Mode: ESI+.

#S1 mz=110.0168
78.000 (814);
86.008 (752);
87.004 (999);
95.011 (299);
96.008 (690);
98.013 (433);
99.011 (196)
Probably not a sample metabolite as such: magnesium adduct ion, MgC2H7O2Na+. Estimated probability 0.81. RT 14.6 min.

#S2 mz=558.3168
172.083 (63);
184.073 (999);
205.011 (68);
499.248 (294);
500.239 (72) C24H39NO8P+;
540.291 (65);
541.373 (83);
542.324 (489);
543.349 (78);
558.316 (493) C28H49NO8P+ precursor
Ion formula probably C28H49NO8P+. Class: Glycerophospholipids. Estimated probability 0.83. RT 6.9 min.

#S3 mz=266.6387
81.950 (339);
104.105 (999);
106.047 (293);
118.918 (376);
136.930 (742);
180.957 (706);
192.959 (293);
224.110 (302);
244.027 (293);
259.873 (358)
Unknown. RT 7.9 min.

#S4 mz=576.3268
104.103 (246);
153.079 (104);
181.024 (152) C5H10O5P+;
184.072 (578) C5H15NO4P+;
515.239 (114);
540.311 (365);
558.317 (999) C28H49NO8P+;
559.323 (147);
574.306 (193);
576.333 (393)
Ion formula probably C28H51NO9P+. This scan alone may not settle the call. Estimated probability 0.72. RT 6.2 min.

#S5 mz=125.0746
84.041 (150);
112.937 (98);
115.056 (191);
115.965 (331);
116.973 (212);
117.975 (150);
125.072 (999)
Reads as inorganic or metal-containing ion. Estimated probability 0.80. RT 10.9 min.

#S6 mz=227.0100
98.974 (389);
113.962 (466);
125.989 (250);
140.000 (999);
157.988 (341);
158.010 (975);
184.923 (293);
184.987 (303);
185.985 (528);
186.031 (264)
Tentative formulas, best first: C8H7N2O4S+ 0.29. RT 14.4 min.

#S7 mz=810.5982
146.980 (103);
184.073 (999);
185.077 (55);
623.503 (100);
627.533 (49) C41H71O4+;
629.550 (41) C41H73O4+;
806.570 (73);
807.567 (134);
808.590 (303);
810.600 (284) C46H85NO8P+ precursor
Likely formula C46H84NO8P ([M+H]+, ion C46H85NO8P+). Class: Glycerophospholipids. This scan alone may not settle the call. Estimated probability 0.91. RT 13.0 min.

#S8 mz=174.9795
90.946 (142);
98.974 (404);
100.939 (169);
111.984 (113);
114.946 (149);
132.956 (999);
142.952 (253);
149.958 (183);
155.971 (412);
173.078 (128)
Precursor loses CH4O to 142.952. RT 15.0 min.

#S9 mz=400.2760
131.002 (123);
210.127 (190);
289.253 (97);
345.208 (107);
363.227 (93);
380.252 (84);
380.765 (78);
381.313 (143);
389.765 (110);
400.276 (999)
No annotation. RT 10.2 min.

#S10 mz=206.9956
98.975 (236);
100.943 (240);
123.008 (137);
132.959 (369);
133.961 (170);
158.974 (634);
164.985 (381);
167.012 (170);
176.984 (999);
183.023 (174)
Precursor loses CH2O to 176.984, C2H2O to 164.985. Tentative formulas, best first: C6H7O6S+ 0.58. If C6H7O6S+: peaks explained: 176.984 C5H5O5S+, 164.985 C4H5O5S+, 158.974 C5H3O4S+, 132.959 C3HO4S+, 98.975 H3O4S+. RT 15.0 min.

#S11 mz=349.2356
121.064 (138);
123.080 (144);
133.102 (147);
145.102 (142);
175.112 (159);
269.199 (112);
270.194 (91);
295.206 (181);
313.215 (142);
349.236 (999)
Ion formula probably C21H33O4+. RT 5.5 min.

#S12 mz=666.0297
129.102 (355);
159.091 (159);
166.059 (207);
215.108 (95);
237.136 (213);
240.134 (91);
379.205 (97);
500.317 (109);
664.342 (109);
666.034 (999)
Small ions: 129.102 C6H13N2O+. RT 4.8 min.

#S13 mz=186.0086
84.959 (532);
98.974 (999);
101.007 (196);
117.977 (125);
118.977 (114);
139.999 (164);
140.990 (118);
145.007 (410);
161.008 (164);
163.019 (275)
Probably not a sample metabolite as such: calcium adduct ion, CaC6H7N2ONa+. This scan alone may not settle the call. Estimated probability 0.87. RT 15.0 min.

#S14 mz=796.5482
86.099 (123);
146.980 (118) C2H5NaO4P+;
184.072 (855);
613.480 (329);
614.485 (214);
737.477 (335);
738.482 (123);
793.549 (109);
794.587 (151);
796.541 (999) C42H80NNaO9P+ precursor
Ion formula probably C42H80NNaO9P+. Estimated probability 0.64. RT 11.7 min.

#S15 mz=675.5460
75.097 (19);
86.095 (34);
184.072 (999) C5H15NO4P+;
185.077 (54);
311.256 (32);
359.968 (17);
384.795 (20);
660.691 (26);
672.615 (25);
675.540 (213) C37H76N2O6P+ precursor
Probably SM 32:1;O2, C37H75N2O6P, as [M+H]+. Estimated probability 0.90. RT 11.8 min.

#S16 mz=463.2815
98.982 (120) H4O4P+;
155.009 (326) C3H8O5P+;
183.039 (689) C5H12O5P+;
201.055 (145) C12H9O3+;
263.240 (200);
294.318 (136);
337.271 (999) C21H37O3+;
338.281 (134);
420.248 (114);
445.267 (237) C23H42O6P+
Likely CCCCCC=CCC=CCCCCCCCC(=O)OCC(O)COP(=O)(O)OCC or a close isomer (C23H43O7P, [M+H]+). Class: Glycerophospholipids. Estimated probability 0.71. RT 9.5 min.
Possible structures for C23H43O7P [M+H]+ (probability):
CCCCCC=CCC=CCCCCCCCC(=O)OCC(O)COP(=O)(O)OCC: 0.71
not listed: 0.29

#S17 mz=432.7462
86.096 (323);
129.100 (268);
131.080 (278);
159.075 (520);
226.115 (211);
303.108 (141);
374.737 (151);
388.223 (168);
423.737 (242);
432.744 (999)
Small ions: 86.096 C5H12N+. Possible markers: 86.096 (leucine or isoleucine immonium). RT 4.5 min.

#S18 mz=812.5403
146.981 (147);
184.072 (999) C5H15NO4P+;
185.078 (81) C9H13O4+;
627.532 (178) C41H71O4+;
629.475 (262);
753.464 (186) C41H70O10P+;
808.580 (76);
809.582 (117);
810.598 (241);
812.539 (528) C44H79NO10P+ precursor
Likely formula C44H78NO10P ([M+H]+, ion C44H79NO10P+). This scan alone may not settle the call. Estimated probability 0.70. RT 11.0 min.

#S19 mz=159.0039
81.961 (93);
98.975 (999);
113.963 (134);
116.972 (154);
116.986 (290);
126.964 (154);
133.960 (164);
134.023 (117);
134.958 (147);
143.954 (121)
Not annotated. RT 15.0 min.

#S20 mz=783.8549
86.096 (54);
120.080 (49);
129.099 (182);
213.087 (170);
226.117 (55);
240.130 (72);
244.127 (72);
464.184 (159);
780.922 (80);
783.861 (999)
Small ions: 120.080 C8H10N+, 86.096 C5H12N+. Possible markers: 120.080 (phenylalanine immonium), 86.096 (leucine or isoleucine immonium). RT 4.5 min.

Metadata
Source: Mus musculus
MS platform: maXis
Study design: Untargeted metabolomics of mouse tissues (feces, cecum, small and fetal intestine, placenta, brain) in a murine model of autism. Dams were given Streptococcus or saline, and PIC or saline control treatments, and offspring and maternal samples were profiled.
Title: CalTech murine model autism study
